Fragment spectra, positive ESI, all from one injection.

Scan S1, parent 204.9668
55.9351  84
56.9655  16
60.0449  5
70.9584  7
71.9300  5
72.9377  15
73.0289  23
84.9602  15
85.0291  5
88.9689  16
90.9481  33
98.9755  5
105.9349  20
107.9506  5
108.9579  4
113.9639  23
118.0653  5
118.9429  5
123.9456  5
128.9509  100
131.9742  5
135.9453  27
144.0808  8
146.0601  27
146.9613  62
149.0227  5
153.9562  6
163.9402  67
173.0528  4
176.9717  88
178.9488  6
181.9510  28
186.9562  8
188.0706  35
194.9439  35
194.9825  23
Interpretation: Reads as inorganic or metal-containing ion. Estimated probability 0.80. RT 2.6 min.

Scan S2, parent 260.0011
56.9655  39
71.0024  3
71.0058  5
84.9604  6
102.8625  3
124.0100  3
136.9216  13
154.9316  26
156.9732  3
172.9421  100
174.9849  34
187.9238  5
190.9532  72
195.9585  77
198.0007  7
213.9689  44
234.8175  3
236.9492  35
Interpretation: Reads as inorganic or metal-containing ion. Estimated probability 0.80. RT 2.6 min.

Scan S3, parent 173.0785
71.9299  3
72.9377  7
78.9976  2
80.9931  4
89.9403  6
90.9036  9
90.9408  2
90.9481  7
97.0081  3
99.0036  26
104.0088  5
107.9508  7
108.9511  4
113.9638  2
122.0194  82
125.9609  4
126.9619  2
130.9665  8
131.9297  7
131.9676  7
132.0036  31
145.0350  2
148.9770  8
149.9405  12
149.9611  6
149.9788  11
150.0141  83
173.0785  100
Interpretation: Ion formula C6H14NaO4+; adduct and structure open. This ion alone may not settle the call. Some main peaks are unassigned, so the spectrum may be mixed. RT 2.6 min.

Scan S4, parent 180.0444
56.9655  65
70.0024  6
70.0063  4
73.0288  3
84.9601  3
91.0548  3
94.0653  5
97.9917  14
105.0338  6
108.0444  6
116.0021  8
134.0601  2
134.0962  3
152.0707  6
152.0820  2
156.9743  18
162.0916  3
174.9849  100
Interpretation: Probably not a sample metabolite as such: calcium adduct ion, CaC6H10N3O+. Estimated probability 0.59. RT 2.7 min.

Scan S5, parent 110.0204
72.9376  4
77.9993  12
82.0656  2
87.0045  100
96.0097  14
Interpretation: Probably not a sample metabolite as such: magnesium adduct ion, MgC2H4N3O+. A better scan would help confirm this. Estimated probability 0.90. RT 2.7 min.

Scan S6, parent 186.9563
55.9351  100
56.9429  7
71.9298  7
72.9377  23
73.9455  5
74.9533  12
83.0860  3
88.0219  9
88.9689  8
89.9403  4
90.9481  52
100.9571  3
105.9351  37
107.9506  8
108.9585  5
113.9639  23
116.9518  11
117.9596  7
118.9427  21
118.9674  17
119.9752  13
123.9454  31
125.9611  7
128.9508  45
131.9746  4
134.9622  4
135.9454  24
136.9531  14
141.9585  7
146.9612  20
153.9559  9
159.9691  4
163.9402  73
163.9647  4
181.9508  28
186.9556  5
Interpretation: Reads as inorganic or metal-containing ion. Estimated probability 0.80. RT 2.6 min.

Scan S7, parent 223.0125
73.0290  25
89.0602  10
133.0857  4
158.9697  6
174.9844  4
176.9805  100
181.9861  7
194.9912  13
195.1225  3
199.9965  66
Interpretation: Fragments with one fitting formula: 73.0290 C3H5O2+. RT 2.6 min.

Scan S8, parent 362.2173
60.0813  6 C3H10N+
70.0656  5 C4H8N+
85.0288  50 C4H5O2+
95.0859  33 C7H11+
109.1012  6 C8H13+
120.0811  8 C8H10N+
131.0594  5
137.0957  6 C9H13O+
162.9015  5
165.0912  19 C10H13O2+
239.1278  8
261.9116  5
292.9043  7
297.8796  5
320.8985  26
338.9079  29
362.2164  100 C17H32NO7+ precursor
Interpretation: Tentatively the lipid CAR 10:1;O3 (C17H31NO7, [M+H]+). Estimated probability 0.73. RT 2.7 min.

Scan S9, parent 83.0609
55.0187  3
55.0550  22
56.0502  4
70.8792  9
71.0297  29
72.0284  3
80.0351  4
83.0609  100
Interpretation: Ion formula probably C4H7N2+. RT 2.7 min.

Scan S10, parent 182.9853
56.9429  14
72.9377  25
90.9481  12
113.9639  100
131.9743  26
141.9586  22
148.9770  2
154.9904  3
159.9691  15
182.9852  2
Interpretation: Reads as inorganic or metal-containing ion. Estimated probability 0.80. RT 2.8 min.

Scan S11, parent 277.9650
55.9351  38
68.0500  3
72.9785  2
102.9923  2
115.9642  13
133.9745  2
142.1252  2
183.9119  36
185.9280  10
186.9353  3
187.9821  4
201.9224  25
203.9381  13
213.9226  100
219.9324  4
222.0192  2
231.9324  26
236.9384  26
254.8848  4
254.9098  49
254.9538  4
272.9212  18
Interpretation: Reads as inorganic or metal-containing ion. Estimated probability 0.80. RT 2.6 min.

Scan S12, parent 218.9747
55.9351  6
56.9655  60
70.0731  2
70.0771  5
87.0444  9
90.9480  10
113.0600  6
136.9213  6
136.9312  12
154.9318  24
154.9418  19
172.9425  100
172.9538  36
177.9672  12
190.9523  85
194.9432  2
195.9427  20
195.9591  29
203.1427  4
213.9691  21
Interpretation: Reads as inorganic or metal-containing ion. Estimated probability 0.80. RT 2.8 min.

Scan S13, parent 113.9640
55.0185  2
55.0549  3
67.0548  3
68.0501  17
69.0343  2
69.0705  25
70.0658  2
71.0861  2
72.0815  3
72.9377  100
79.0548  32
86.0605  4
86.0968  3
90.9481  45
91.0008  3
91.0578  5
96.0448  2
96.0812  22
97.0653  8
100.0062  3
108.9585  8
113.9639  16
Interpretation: Probably not a sample metabolite as such: iron adduct ion, FeC2H4NO+. Estimated probability 0.97. RT 2.8 min.

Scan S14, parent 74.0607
56.0502  62 C3H6N+
57.0342  20 C3H5O+
57.0707  4
74.0606  100 C3H8NO+ precursor
Interpretation: Ion formula probably C3H8NO+. Estimated probability 0.89. RT 2.7 min.
Ranked candidates for C3H7NO [M+H]+: 2-aminoprop-2-en-1-ol, C=C(N)CO, p=0.15 | N-Methylacetamide, CNC(C)=O, p=0.11 | Propanamide, CCC(N)=O, p=0.09 | 3-aminoprop-2-en-1-ol, NC=CCO, p=0.08 | Aminoacetone, CC(=O)CN, p=0.07 | other, p=0.50

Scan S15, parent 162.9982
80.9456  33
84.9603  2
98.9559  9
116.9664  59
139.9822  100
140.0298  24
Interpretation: Reads as inorganic or metal-containing ion. Estimated probability 0.80. RT 2.6 min.

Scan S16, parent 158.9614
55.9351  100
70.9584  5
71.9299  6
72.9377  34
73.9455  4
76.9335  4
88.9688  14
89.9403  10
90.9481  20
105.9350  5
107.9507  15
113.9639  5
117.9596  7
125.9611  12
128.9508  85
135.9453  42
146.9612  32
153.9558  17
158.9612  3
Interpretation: Reads as inorganic or metal-containing ion. Estimated probability 0.80. RT 2.7 min.

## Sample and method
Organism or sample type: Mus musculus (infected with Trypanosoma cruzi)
Instrument: Q Exactive
Material: blood plasma
Latitude and longitude as deposited: 35.19 N, 97.44 W
Extract: methanol (100%)
Method: polar C18, positive mode, Q Exactive
Treatment: vehicle
Health: acute Chagas disease
Study: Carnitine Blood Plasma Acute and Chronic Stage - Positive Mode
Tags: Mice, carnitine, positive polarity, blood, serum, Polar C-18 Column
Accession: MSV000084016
